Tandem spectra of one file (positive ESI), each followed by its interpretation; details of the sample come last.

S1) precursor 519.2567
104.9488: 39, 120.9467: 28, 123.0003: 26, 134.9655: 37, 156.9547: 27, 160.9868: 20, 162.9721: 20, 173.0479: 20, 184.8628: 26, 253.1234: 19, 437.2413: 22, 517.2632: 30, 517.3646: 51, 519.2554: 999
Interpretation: Ion formula probably C26H40NaO9+. A better scan would help confirm this. tR 8.9 min.

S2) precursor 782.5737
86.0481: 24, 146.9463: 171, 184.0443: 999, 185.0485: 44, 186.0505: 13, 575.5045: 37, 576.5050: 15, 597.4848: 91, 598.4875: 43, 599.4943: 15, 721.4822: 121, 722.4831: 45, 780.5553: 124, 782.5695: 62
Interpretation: Ion formula probably C44H81NO8P+. Another ion of the same compound would help confirm this. tR 6.2 min.

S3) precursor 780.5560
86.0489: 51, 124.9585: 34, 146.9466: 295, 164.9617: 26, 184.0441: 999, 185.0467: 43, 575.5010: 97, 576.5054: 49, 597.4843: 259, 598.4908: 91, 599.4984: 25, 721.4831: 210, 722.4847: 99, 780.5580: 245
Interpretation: Ion formula probably C42H80NNaO8P+. tR 5.9 min.

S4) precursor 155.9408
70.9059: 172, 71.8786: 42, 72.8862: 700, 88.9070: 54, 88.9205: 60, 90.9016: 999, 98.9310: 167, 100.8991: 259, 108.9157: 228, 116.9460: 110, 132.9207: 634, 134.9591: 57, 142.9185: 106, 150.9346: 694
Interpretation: Likely inorganic or metal-containing ion. Confidence 0.80. tR 9.7 min.

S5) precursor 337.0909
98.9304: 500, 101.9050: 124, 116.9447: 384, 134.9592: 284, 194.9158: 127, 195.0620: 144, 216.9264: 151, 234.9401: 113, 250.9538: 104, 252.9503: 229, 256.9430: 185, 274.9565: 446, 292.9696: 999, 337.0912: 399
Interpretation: Likely metal adduct ion. Confidence 0.56. tR 9.8 min.

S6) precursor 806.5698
86.0492: 156, 146.9469: 999 [C3O5P+], 601.5170: 176 [C39H69O4+], 621.4918: 278, 622.4895: 116, 623.5031: 623, 624.5023: 175, 625.5168: 123, 745.4810: 243, 746.4839: 162 [C43H71O8P+•], 747.5013: 419 [C43H72O8P+ (C3H9N lost)], 748.4997: 178 [C43H73O8P+•], 804.5594: 163, 806.5733: 469 [precursor]
Interpretation: Likely the lipid PC 38:6 (C46H80NO8P, [M+H]+). Confidence 0.71. tR 6.1 min.

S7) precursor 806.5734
146.9470: 999 [C3O5P+], 413.2593: 902, 414.2605: 138, 601.5182: 272 [C39H69O4+], 621.4847: 258, 622.4925: 109, 623.5050: 594, 624.5020: 154, 745.4784: 242, 746.4836: 144 [C43H71O8P+•], 747.4961: 531 [C43H72O8P+ (C3H9N lost)], 748.5062: 175 [C43H73O8P+•], 804.5564: 330, 806.5732: 637 [precursor]
Interpretation: Ion formula probably C46H81NO8P+. Confidence 0.72. tR 6.7 min.

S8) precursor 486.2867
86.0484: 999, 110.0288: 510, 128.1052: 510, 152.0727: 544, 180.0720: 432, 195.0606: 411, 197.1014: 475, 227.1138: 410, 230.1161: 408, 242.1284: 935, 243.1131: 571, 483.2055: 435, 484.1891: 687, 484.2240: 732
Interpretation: Formula: undetermined. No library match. tR 3.2 min.

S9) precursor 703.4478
104.9479: 45, 123.0024: 36, 439.1938: 132, 495.2612: 659 [C28H41NaO4P+], 496.2638: 69, 551.3254: 882, 552.3309: 63, 607.3930: 999, 608.4003: 58, 643.3750: 31, 663.4562: 633 [C42H64O4P+ (HNaO lost)], 664.4571: 57, 701.4110: 581
Interpretation: Ion formula probably C42H65NaO5P+. Confidence 0.87. tR 8.4 min.

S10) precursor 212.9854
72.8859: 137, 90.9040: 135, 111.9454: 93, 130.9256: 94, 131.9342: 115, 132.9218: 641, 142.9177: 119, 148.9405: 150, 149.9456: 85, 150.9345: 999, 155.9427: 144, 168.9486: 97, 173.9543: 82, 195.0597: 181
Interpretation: Likely inorganic or metal-containing ion. Confidence 0.80. tR 10.0 min.

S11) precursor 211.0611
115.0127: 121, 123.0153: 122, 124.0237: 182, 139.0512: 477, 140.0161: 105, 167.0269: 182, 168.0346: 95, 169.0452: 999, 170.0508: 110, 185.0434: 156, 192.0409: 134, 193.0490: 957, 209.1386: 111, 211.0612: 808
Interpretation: Precursor loses H2O to 193.0490. Formula: undetermined. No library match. tR 4.1 min.

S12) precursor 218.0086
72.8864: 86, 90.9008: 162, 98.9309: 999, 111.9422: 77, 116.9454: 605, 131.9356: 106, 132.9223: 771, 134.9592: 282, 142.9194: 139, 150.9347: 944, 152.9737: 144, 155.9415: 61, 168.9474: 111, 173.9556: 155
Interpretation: Likely inorganic or metal-containing ion. Confidence 0.80. tR 9.7 min.

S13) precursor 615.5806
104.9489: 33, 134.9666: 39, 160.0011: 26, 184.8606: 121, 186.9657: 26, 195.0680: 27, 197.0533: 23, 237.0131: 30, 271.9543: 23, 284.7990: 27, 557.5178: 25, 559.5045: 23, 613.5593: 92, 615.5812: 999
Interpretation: Likely inorganic or metal-containing ion. A better scan would help confirm this. Confidence 0.71. tR 7.4 min.

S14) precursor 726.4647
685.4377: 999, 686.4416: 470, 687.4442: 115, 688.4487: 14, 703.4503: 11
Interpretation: Tentative formulas, best first: C35H68NO14+ (95% of fragment height). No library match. tR 8.3 min.

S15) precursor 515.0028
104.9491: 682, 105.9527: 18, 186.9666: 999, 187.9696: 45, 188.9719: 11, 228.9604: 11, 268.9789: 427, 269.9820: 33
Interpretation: Likely inorganic or metal-containing ion. Confidence 0.80. tR 9.4 min.

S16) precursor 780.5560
86.0493: 53, 146.9464: 603 [CHNaO5P+], 184.0441: 999, 185.0473: 51, 195.0597: 35, 575.5006: 217, 576.5054: 83, 597.4832: 398, 598.4885: 187, 599.4927: 43, 721.4797: 370 [C39H71NaO8P+ (C3H9N lost)], 722.4861: 161 [C39H72NaO8P+•], 723.4854: 36, 780.5560: 518 [precursor]
Interpretation: Ion formula probably C42H80NNaO8P+. Likely class: Glycerophospholipids. Confidence 0.59. tR 6.4 min.

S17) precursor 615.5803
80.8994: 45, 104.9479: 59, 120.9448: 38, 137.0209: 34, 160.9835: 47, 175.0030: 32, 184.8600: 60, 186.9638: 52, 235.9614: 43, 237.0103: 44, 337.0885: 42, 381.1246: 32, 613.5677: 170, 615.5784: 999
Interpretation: Likely inorganic or metal-containing ion. A better scan would help confirm this. Confidence 0.78. tR 8.1 min.

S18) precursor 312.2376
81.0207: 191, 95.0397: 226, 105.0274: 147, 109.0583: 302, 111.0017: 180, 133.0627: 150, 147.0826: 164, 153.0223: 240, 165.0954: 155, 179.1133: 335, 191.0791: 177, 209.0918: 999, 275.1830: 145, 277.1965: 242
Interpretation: Formula: undetermined. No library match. tR 4.3 min.

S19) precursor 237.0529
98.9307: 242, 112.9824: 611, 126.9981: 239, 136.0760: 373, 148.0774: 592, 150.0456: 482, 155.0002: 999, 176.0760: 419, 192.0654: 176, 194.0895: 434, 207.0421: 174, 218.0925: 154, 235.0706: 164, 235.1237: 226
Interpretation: Precursor loses CH2O to 207.0421. Formula: undetermined. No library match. tR 3.7 min.

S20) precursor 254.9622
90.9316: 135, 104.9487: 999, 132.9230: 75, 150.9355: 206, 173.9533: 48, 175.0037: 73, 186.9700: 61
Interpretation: Likely inorganic or metal-containing ion. Confidence 0.80. tR 9.5 min.

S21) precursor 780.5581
146.9471: 373 [C3O5P+], 184.0439: 999, 196.8362: 47, 254.7983: 46, 256.7999: 70, 465.2292: 42, 520.2670: 42, 575.5046: 145, 576.5107: 47, 597.4852: 240, 598.4813: 114, 721.4785: 249 [C39H71NaO8P+ (C3H9N lost)], 722.4841: 112, 780.5526: 311 [precursor]
Interpretation: Ion formula probably C42H80NNaO8P+. Likely class: Glycerophospholipids. Confidence 0.59. tR 9.3 min.

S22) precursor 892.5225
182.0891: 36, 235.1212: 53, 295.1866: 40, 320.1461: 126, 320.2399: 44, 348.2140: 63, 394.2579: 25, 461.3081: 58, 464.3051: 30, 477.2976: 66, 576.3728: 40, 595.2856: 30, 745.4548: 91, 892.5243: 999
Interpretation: Formula: undetermined. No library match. tR 4.9 min.

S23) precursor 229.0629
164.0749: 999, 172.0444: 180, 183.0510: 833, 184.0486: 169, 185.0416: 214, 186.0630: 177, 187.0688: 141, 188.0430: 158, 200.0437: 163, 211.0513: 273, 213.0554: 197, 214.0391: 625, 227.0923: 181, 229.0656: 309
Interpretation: Ion formula probably C12H9N2O3+. A better scan would help confirm this. Some main peaks are unassigned, so the spectrum may be mixed. tR 3.4 min.

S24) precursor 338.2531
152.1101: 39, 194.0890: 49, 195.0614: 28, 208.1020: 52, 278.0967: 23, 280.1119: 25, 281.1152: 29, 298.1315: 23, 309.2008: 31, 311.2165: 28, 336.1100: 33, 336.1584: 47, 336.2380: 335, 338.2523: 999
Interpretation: Ion formula probably C20H36NOS+. A better scan would help confirm this. tR 4.5 min.

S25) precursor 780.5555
86.0487: 120, 146.9473: 926 [C3O5P+], 164.9588: 97 [C3H2O6P+], 184.0432: 540, 184.8607: 164, 575.4993: 390, 576.5044: 204, 597.4836: 864, 598.4925: 287, 643.5277: 116, 721.4800: 874 [C39H71NaO8P+ (C3H9N lost)], 722.4859: 371, 723.4846: 149, 780.5576: 999 [precursor]
Interpretation: Ion formula probably C42H80NNaO8P+. Confidence 0.59. tR 7.1 min.

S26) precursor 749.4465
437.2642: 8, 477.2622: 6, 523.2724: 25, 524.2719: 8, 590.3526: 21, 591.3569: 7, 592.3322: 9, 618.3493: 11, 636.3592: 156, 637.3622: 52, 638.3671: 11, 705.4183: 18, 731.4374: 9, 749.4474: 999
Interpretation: Tentative formulas, best first: C36H65N2O14+ (100% of fragment height). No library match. tR 4.4 min.

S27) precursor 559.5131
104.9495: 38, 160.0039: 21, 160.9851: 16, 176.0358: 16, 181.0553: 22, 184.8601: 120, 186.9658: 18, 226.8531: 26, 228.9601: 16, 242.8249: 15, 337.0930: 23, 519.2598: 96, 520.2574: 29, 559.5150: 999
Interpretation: Likely inorganic or metal-containing ion. Confidence 0.80. tR 9.2 min.

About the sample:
Mass spectrometer: impact HD
Material: ground coffee culture extract
Time: day 0
Extract: 50% methanol in water
Run type: medium control
Data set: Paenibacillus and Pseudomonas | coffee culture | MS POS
